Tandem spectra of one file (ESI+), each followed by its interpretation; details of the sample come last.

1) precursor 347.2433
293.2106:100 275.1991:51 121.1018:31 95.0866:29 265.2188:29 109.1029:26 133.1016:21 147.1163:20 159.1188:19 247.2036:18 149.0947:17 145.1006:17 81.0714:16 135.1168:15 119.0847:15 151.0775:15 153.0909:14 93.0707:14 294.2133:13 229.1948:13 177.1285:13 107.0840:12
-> Best ion formula, uncertain: C18H35O6+. This spectrum alone may not be enough to confirm it. Confidence 0.53. Retention time: 5.1 min.
Peak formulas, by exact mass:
93.0707 = C7H9+
95.0866 = C7H11+
119.0847 = C9H11+
121.1018 = C9H13+
133.1016 = C10H13+
135.1168 = C10H15+
145.1006 = C11H13+
147.1163 = C11H15+
153.0909 = C9H13O2+
177.1285 = C12H17O+
229.1948 = C17H25+
293.2106 = C18H29O3+ loss of 3 H2O

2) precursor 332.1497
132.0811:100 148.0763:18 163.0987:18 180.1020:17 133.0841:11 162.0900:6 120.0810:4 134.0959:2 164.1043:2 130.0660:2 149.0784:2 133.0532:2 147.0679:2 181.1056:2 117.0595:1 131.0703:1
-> Likely formula C18H21NO5 ([M+H]+, ion C18H22NO5+). Confidence 0.71. Retention time: 5.4 min.
Peak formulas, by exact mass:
132.0811 = C9H10N+
148.0763 = C9H10NO+
163.0987 = C10H13NO+•
180.1020 = C10H14NO2+

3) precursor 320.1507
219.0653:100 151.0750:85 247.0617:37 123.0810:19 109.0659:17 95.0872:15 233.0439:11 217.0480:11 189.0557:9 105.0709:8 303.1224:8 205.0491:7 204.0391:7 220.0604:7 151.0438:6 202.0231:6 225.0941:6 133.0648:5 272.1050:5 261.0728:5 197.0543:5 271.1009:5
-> Likely formula C17H18O5 ([M+NH4]+, ion C17H22NO5+). Confidence 0.89. Retention time: 5.5 min.
Peak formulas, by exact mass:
105.0709 = C8H9+
123.0810 = C8H11O+
133.0648 = C9H9O+
151.0750 = C9H11O2+
189.0557 = C11H9O3+
205.0491 = C11H9O4+
219.0653 = C12H11O4+
220.0604 = C11H10NO4+
233.0439 = C12H9O5+ loss of C5H13N
303.1224 = C17H19O5+ loss of NH3

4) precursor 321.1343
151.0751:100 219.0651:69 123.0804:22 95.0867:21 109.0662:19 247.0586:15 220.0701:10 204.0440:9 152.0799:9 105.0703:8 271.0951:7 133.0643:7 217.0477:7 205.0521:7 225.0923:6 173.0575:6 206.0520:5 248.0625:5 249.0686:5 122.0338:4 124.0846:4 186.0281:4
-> Small ions: 123.0804 C8H11O+, 105.0703 C8H9+. Retention time: 5.5 min.

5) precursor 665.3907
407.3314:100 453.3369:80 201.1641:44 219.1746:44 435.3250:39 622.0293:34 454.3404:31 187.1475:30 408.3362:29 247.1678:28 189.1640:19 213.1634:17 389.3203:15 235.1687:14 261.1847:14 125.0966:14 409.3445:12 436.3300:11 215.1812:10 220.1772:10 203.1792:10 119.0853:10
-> [M+H]+ of C36H56O11; a weak lead is CC1(C)CCC2(C(=O)O)CCC3(C)C(=CCC4C5(C)CC(O)C(OC6OC(C(=O)O)C(O)C(O)C6O)C(C)(CO)C5CCC43C)C2C1 or something close to it. Confidence 0.52. Retention time: 5.6 min.
Peak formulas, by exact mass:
119.0853 = C9H11+
125.0966 = C8H13O+
187.1475 = C14H19+
189.1640 = C14H21+
201.1641 = C15H21+
203.1792 = C15H23+
213.1634 = C16H21+
219.1746 = C15H23O+
235.1687 = C15H23O2+
261.1847 = C17H25O2+
389.3203 = C29H41+
407.3314 = C29H43O+
435.3250 = C30H43O2+
453.3369 = C30H45O3+

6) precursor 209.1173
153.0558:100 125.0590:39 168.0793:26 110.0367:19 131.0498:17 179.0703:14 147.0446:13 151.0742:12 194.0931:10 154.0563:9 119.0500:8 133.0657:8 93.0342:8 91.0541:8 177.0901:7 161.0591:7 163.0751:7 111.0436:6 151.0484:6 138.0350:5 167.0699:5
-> Best ion formula, uncertain: C12H17O3+. This spectrum alone may not be enough to confirm it. Retention time: 5.8 min.

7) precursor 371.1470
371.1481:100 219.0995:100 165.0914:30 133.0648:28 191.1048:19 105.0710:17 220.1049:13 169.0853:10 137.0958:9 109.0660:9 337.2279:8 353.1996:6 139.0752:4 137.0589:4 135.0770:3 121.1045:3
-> Best ion formula, uncertain: C19H24NaO6+. Confidence 0.60. Retention time: 6.1 min.
Peak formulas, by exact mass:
133.0648 = C9H9O+
137.0958 = C9H13O+
139.0752 = C8H11O2+
165.0914 = C10H13O2+
169.0853 = C9H13O3+
191.1048 = C10H16NaO2+
219.0995 = C11H16NaO3+
371.1481 = C19H24NaO6+ (precursor)

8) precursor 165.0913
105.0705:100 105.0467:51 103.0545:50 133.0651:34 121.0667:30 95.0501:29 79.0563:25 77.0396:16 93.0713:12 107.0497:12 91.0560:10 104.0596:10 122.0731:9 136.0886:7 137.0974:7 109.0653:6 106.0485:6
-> Best ion formula, uncertain: C10H13O2+. This spectrum alone may not be enough to confirm it. Confidence 0.83. Retention time: 6.1 min.
Possible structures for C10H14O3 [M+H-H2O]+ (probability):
21% 1-(2,4-dimethoxyphenyl)ethanol, COc1ccc(C(C)O)c(OC)c1
79% something else
Peak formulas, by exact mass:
77.0396 = C6H5+ loss of C4H8O2
95.0501 = C6H7O+ loss of C4H6O
103.0545 = C8H7+ loss of C2H6O2
105.0705 = C8H9+ loss of C2H4O2
109.0653 = C7H9O+ loss of C3H4O
133.0651 = C9H9O+ loss of CH4O

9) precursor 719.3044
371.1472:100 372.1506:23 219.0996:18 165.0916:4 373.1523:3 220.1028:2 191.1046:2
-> Best ion formula, uncertain: C38H48NaO12+. Confidence 0.84. Retention time: 6.1 min.
Peak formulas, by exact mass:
219.0996 = C11H16NaO3+
371.1472 = C19H24NaO6+

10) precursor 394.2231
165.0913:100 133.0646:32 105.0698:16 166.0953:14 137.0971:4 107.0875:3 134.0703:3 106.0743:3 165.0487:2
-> Likely formula C21H28O6 ([M+NH4]+, ion C21H32NO6+). Confidence 0.85. Retention time: 6.1 min.
Peak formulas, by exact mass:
105.0698 = C8H9+
133.0646 = C9H9O+
137.0971 = C9H13O+
165.0913 = C10H13O2+

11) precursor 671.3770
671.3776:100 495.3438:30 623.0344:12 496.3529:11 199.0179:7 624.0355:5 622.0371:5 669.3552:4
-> Likely CC1(C)CCC2(C(=O)O)CCC3(C)C(=CCC4C5(C)CCC(OC6OC(C(=O)O)C(O)C(O)C6O)C(C)(CO)C5CCC43C)C2C1 or a close isomer (C36H56O10, [M+Na]+). Confidence 0.76. Retention time: 6.2 min.
Peak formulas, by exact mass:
495.3438 = C30H48NaO4+
496.3529 = C30H49NaO4+•
671.3776 = C36H56NaO10+ (precursor)

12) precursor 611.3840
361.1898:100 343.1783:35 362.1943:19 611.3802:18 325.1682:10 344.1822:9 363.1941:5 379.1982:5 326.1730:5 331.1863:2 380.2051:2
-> Candidate ion formulas, none certain: C31H55N4O6S+ (100% of fragment height). Retention time: 6.7 min.

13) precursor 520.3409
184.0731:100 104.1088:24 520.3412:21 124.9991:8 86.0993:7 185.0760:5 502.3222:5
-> Probably LPC 18:2, C26H50NO7P, as [M+H]+. Another ion of the same compound would help confirm this. Confidence 0.71. Retention time: 6.8 min.
Peak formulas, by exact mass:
124.9991 = C2H6O4P+
184.0731 = C5H15NO4P+
520.3412 = C26H51NO7P+ (precursor)

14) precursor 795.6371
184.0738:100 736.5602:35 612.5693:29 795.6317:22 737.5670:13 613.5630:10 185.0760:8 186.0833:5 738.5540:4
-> Best ion formula, uncertain: C44H89N2NaO6P+. Confidence 0.90. Retention time: 9.4 min.
Peak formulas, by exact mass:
612.5693 = C39H75NNaO2+
613.5630 = C38H74N2NaO2+
736.5602 = C41H80NNaO6P+ loss of C3H9N
795.6317 = C44H89N2NaO6P+ (precursor)

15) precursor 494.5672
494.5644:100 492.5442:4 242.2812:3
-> The ion is C34H72N+. This scan alone may not settle the call. Retention time: 12.8 min.

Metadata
Source given for the study: food fermentation metagenome
Mass spectrometer: maXis
Preparation in this study: Standard ethanol extraction of foods; C18 reversed-phase UHPLC on Bruker maXis Impact QTOF, positive polarity data-dependent MS/MS.
Extract: ethanol
Method: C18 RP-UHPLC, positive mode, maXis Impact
Title: GFOP - Food - Plate6 chocolate tea egg
